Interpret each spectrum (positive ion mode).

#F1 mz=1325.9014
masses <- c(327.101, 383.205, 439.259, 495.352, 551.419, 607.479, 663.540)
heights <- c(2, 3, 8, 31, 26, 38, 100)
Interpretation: Tentative composition C84H127O8P2+. This ion alone may not settle the call. Much of the strong signal is not assigned to this ion. Observed at 58.6 min.

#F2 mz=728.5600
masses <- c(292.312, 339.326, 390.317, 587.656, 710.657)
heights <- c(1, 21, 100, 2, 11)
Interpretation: Ion C41H79NO7P+, likely [M+H]+ of C41H78NO7P; structure open. A better scan would help confirm this. (p = 0.88). Observed at 58.4 min.
Assigned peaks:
  390.317: C28H40N+
  339.326: C22H43O2+

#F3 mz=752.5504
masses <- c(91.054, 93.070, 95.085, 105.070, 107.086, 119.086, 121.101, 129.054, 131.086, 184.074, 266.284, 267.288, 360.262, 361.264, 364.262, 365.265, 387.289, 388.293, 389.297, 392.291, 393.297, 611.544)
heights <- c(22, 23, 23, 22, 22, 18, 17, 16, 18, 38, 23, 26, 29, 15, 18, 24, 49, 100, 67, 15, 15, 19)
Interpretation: By mass alone: 131.086 C10H11+, 121.101 C9H13+, 119.086 C9H11+, 107.086 C8H11+, 105.070 C8H9+, 95.085 C7H11+, 93.070 C7H9+, 91.054 C7H7+. Possible markers: 91.054 (benzyl or tropylium). Observed at 56.9 min.

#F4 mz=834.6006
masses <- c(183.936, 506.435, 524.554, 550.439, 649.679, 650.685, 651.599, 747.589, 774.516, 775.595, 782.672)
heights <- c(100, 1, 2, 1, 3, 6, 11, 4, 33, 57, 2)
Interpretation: Tentative composition C48H85NO8P+. A better scan would help confirm this. Observed at 57.8 min.

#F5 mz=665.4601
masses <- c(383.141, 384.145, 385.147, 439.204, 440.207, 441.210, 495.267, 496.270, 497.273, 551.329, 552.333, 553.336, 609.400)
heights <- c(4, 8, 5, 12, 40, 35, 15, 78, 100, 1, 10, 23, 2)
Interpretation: Tentative composition C42H64O4P+. What was isolated is the M+2 isotope of that ion. Observed at 58.5 min.

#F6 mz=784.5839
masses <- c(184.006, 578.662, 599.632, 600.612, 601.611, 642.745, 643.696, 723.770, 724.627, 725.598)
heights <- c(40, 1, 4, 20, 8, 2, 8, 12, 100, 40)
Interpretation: Tentative composition C44H83NO8P+. A better scan would help confirm this. Much of the strong signal is not assigned to this ion. Observed at 58.4 min.

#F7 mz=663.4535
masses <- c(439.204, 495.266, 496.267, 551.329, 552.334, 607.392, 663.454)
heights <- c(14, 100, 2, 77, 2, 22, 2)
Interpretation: [M+H]+ of C42H63O4P, probably Tris(2,4-di-tert-butylphenyl)phosphate, CC(C)(C)c1ccc(OP(=O)(Oc2ccc(C(C)(C)C)cc2C(C)(C)C)Oc2ccc(C(C)(C)C)cc2C(C)(C)C)c(C(C)(C)C)c1. (p = 0.80). Observed at 58.5 min.
Assigned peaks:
  663.454: C42H64O4P+ precursor
  607.392: C38H56O4P+ loss of C4H8
  551.329: C34H48O4P+ loss of C8H16
  495.266: C30H40O4P+ loss of C12H24
  439.204: C26H32O4P+
Chance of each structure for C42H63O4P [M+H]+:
  Tris(2,4-di-tert-butylphenyl)phosphate, CC(C)(C)c1ccc(OP(=O)(Oc2ccc(C(C)(C)C)cc2C(C)(C)C)Oc2ccc(C(C)(C)C)cc2C(C)(C)C)c(C(C)(C)C)c1 0.80
  tris(3,5-ditert-butylphenyl) phosphate, CC(C)(C)c1cc(OP(=O)(Oc2cc(C(C)(C)C)cc(C(C)(C)C)c2)Oc2cc(C(C)(C)C)cc(C(C)(C)C)c2)cc(C(C)(C)C)c1 0.04
  something else 0.16

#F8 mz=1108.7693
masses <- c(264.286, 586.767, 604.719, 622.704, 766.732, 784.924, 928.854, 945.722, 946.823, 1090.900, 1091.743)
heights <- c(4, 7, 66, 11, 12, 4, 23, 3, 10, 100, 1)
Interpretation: Tentative composition C58H110NO18+. A better scan would help confirm this. Much of the strong signal is not assigned to this ion. Observed at 58.8 min.

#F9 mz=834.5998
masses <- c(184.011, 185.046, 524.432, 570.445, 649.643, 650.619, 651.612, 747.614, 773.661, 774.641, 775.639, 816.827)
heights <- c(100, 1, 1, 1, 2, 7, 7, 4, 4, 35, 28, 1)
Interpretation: Tentative composition C48H85NO8P+. A better scan would help confirm this. Much of the strong signal is not assigned to this ion. Observed at 56.7 min.

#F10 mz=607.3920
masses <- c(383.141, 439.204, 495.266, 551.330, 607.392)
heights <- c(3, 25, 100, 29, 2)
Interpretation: Ion C38H56O4P+, likely [M+H]+ of C38H55O4P; structure open. Class: Organic phosphoric acids and derivatives. (p = 0.88). Observed at 58.5 min.
Assigned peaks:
  607.392: C38H56O4P+ precursor
  551.330: C34H48O4P+ loss of C4H8
  495.266: C30H40O4P+ loss of C8H16
  439.204: C26H32O4P+ loss of C12H24
Chance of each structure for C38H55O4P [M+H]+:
  CC(C)(C)c1ccc(OP(=O)(Oc2ccc(C(C)(C)C)cc2C(C)(C)C)Oc2ccc(C(C)(C)C)cc2C(C)(C)C)cc1 (in silico) 0.16
  (2-tert-butylphenyl) bis(2,4-ditert-butylphenyl) phosphate, CC(C)(C)c1ccc(OP(=O)(Oc2ccccc2C(C)(C)C)Oc2ccc(C(C)(C)C)cc2C(C)(C)C)c(C(C)(C)C)c1 0.04
  something else 0.80

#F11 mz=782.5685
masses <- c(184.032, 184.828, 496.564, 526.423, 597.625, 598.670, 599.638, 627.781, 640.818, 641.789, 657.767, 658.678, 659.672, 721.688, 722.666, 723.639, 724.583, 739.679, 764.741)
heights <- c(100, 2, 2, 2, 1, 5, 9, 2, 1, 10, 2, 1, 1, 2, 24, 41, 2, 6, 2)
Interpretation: Tentatively the lipid PC 36:4 (C44H80NO8P, [M+H]+). (p = 0.58). Observed at 56.5 min.

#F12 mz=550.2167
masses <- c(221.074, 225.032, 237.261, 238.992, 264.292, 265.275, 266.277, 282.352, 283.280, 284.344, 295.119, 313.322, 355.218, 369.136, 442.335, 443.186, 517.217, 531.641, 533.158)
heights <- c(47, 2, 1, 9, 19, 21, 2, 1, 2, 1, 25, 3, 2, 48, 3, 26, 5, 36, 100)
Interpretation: Likely siloxane background ion. A better scan would help confirm this. (p = 0.93). Observed at 58.7 min.

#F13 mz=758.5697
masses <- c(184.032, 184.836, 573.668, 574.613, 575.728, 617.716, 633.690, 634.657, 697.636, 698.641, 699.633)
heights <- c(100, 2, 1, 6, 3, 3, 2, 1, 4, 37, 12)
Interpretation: Probably PC 34:2, C42H80NO8P, as [M+H]+. A better scan would help confirm this. (p = 0.75). Observed at 56.8 min.

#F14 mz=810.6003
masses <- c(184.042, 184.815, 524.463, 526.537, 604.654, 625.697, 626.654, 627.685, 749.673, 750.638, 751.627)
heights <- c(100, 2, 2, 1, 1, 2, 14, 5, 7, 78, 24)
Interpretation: Tentative composition C46H85NO8P+. Observed at 57.5 min.

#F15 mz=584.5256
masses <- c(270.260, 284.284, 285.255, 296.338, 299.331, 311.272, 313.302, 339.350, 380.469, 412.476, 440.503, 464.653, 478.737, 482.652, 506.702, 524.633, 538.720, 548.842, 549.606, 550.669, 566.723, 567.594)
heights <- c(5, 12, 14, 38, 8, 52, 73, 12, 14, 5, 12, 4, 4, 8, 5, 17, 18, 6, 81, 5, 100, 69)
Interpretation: Tentative composition C35H70NO5+. Much of the strong signal is not assigned to this ion. Observed at 58.5 min.

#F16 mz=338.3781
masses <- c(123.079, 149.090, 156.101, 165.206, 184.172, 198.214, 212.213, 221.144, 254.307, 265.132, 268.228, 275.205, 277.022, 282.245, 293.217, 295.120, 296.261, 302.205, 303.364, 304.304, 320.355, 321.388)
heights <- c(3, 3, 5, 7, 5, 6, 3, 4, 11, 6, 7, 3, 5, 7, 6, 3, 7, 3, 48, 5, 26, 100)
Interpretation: Tentative composition C23H48N+. A better scan would help confirm this. Much of the strong signal is not assigned to this ion. Observed at 57.5 min.

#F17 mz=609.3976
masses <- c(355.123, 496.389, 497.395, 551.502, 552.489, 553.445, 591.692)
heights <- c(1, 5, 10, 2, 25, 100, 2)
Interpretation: Tentative composition C38H56O4P+. What was isolated is the M+2 isotope of that ion. Observed at 58.7 min.

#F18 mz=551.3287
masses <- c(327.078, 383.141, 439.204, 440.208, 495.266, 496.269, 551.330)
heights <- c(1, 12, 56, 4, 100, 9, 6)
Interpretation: Ion C34H48O4P+, likely [M+H]+ of C34H47O4P; structure open. (p = 0.75). Observed at 58.6 min.
Assigned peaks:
  551.330: C34H48O4P+ precursor
  495.266: C30H40O4P+ loss of C4H8
  439.204: C26H32O4P+ loss of C8H16
  383.141: C22H24O4P+ loss of C12H24
Chance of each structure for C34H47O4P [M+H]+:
  bis(2,4-ditert-butylphenyl) phenyl phosphate, CC(C)(C)c1ccc(OP(=O)(Oc2ccccc2)Oc2ccc(C(C)(C)C)cc2C(C)(C)C)c(C(C)(C)C)c1 0.19
  CC(C)(C)c1ccc(OP(=O)(Oc2ccc(C(C)(C)C)cc2)Oc2ccc(C(C)(C)C)cc2C(C)(C)C)cc1 (in silico) 0.03
  something else 0.78

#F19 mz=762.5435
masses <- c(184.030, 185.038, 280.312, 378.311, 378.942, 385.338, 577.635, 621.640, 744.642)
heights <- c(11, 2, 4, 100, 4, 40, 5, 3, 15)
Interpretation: The ion is C44H77NO7P+. A better scan would help confirm this. Observed at 56.5 min.

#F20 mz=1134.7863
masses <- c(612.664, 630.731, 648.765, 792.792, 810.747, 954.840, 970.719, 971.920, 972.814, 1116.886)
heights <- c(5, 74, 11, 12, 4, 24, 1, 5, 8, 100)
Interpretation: Tentative composition C60H112NO18+. A better scan would help confirm this. Observed at 58.7 min.

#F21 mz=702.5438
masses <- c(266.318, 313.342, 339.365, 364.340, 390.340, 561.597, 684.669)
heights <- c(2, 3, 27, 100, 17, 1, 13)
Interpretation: The ion is C39H77NO7P+. A better scan would help confirm this. Much of the strong signal is not assigned to this ion. Observed at 58.1 min.

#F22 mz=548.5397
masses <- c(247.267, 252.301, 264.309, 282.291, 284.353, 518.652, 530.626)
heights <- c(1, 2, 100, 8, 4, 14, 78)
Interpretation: The ion is C36H70NO2+. A better scan would help confirm this. Much of the strong signal is not assigned to this ion. Observed at 58.7 min.

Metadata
Organism: Homo sapiens
Mass spectrometer: LTQ Orbitrap Velos
Study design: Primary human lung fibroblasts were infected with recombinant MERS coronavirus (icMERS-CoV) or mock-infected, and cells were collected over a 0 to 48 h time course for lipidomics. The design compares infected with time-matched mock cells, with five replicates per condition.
This injection: time: 0 h; material: primary lung fibroblasts; treatment: mock infection (no virus); method: lipidomics LC-MS/MS, positive mode, HSS T3, LTQ Orbitrap Velos
Project: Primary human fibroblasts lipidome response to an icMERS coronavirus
